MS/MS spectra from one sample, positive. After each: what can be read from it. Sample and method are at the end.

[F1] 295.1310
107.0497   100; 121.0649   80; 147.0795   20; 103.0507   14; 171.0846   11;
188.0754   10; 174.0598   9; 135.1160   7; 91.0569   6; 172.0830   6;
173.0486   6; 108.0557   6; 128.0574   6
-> Tentative composition C19H19O3+. This ion alone may not settle the call. Retention 290 s.

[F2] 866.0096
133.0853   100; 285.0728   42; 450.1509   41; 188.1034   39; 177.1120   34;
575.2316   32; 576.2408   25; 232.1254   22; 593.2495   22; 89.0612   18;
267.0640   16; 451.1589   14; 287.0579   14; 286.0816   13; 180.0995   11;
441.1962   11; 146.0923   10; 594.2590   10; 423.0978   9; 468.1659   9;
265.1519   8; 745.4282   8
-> Fragments with one fitting formula: 133.0853 C6H13O3+. Commonly read as 133.0853 (polyethylene glycol unit), though other structures fit. Retention 227 s.

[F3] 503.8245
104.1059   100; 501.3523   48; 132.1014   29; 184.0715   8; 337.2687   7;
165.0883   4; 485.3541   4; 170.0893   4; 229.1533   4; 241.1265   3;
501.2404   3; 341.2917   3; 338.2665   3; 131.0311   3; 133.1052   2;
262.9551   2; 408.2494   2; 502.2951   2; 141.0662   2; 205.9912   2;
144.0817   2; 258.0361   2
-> Fragments with one fitting formula: 132.1014 C6H14NO2+, 104.1059 C5H14NO+. Commonly read as 104.1059 (choline), though other structures fit. Retention 439 s.

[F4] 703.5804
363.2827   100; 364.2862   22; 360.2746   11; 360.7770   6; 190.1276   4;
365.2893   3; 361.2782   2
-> The ion is C42H80NaO6+. This ion alone may not settle the call. Much of the strong signal is not assigned to this ion. Retention 558 s.

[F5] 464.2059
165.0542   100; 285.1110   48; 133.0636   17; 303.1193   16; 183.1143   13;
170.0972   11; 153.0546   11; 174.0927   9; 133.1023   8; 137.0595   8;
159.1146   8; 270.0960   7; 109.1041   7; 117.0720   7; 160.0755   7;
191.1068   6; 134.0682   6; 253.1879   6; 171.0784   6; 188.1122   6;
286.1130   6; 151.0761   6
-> Fragments with one fitting formula: 153.0546 C8H9O3+, 137.0595 C8H9O2+. Retention 288 s.

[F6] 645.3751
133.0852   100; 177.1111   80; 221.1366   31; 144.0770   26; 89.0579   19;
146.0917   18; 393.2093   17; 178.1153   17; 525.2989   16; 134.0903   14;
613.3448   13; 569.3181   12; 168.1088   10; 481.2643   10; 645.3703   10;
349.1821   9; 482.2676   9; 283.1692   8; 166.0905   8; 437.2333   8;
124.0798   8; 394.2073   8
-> Fragments with one fitting formula: 146.0917 C5H12N3O2+, 133.0852 C6H13O3+. Commonly read as 133.0852 (polyethylene glycol unit), though other structures fit. Retention 235 s.

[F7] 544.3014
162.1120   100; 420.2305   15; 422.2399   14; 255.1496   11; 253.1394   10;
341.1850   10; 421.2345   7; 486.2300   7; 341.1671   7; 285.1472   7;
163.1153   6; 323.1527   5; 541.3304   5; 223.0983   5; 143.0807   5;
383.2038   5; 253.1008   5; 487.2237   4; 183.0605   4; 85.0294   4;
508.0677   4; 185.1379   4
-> Fragments with one fitting formula: 162.1120 C7H16NO3+, 143.0807 C6H11N2O2+. Retention 308 s.

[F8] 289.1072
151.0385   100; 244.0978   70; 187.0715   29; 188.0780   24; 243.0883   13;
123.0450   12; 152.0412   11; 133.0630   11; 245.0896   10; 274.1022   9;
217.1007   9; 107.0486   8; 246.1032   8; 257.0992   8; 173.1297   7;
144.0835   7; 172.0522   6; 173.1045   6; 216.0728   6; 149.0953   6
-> Fragments with one fitting formula: 149.0953 C10H13O+, 107.0486 C7H7O+. Retention 270 s.

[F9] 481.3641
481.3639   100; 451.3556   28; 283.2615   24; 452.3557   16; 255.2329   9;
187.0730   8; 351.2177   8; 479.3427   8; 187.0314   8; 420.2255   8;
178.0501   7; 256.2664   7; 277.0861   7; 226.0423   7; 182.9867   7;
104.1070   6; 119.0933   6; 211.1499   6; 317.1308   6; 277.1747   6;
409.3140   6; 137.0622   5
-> Neutral losses: CH2O to 451.3556. Fragments with one fitting formula: 104.1070 C5H14NO+. Commonly read as 104.1070 (choline), though other structures fit. Retention 682 s.

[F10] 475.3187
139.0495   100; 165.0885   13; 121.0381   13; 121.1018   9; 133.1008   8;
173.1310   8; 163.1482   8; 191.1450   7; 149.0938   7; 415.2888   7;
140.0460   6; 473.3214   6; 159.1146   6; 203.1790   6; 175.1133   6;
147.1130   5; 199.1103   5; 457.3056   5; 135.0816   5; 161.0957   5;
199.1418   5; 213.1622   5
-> Fragments with one fitting formula: 173.1310 C13H17+, 163.1482 C12H19+, 139.0495 C6H7N2O2+, 133.1008 C10H13+. Retention 351 s.

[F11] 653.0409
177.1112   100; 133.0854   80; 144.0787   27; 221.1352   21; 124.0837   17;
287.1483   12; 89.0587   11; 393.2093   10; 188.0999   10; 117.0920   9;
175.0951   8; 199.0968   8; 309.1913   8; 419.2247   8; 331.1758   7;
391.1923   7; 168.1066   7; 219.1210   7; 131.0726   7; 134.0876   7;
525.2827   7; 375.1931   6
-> Fragments with one fitting formula: 133.0854 C6H13O3+, 89.0587 C4H9O2+. Commonly read as 133.0854 (polyethylene glycol unit), though other structures fit. Retention 235 s.

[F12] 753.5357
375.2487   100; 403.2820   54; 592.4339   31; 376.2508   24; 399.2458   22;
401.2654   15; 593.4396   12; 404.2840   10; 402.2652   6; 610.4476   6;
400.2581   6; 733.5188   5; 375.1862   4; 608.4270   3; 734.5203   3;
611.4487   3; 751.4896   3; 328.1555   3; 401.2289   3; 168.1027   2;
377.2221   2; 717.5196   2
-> Formula candidates: C38H78N2O10P+ (score 0.10, explains 92%). Retention 613 s.

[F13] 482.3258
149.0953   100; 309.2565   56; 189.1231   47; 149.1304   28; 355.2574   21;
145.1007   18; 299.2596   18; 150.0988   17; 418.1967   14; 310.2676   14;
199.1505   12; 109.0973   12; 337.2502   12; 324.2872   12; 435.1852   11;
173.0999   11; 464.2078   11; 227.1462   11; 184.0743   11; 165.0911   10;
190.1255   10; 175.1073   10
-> Fragments with one fitting formula: 145.1007 C11H13+. Retention 378 s.

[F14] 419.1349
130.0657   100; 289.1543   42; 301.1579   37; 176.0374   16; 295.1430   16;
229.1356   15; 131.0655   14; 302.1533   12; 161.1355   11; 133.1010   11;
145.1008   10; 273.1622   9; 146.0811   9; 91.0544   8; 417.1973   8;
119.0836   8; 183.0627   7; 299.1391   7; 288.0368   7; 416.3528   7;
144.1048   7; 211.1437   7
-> Fragments with one fitting formula: 146.0811 C6H12NO3+, 145.1008 C11H13+, 133.1010 C10H13+, 91.0544 C7H7+. Retention 338 s.

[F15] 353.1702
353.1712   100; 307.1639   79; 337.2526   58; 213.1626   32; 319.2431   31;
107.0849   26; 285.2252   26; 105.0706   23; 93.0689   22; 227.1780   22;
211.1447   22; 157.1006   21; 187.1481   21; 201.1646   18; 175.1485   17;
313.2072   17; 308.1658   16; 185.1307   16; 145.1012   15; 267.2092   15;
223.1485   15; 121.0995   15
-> Tentative composition C20H26NaO4+. Retention 412 s.

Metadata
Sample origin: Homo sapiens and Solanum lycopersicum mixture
MS platform: maXis
Study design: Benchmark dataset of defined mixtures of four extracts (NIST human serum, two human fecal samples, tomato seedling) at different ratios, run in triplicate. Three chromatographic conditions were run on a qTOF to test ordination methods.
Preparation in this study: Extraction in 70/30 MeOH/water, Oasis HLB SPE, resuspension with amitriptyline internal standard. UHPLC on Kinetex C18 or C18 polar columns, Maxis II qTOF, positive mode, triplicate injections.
Serum percent: 0
Extract: 70/30 methanol/water, SPE Oasis HLB
Material: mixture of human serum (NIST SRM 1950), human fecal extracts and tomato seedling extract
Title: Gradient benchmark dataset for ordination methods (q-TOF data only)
